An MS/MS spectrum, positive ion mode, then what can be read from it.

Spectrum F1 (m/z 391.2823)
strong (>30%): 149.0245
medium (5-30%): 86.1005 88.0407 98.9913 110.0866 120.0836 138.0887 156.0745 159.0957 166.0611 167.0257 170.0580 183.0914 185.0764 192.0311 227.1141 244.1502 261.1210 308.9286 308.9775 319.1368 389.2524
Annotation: Ion formula probably C24H39O4+. A better scan would help confirm this. Much of the strong signal is not assigned to this ion. Retention 190 s.

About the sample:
Species named by the depositors: Homo sapiens
Mass spectrometer: maXis
Preparation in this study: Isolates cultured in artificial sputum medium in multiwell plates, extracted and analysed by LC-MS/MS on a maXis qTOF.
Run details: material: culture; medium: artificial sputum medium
Title: CF Strains ASM Media
Keywords: Cystic Fibrosis, isolates, pathogen
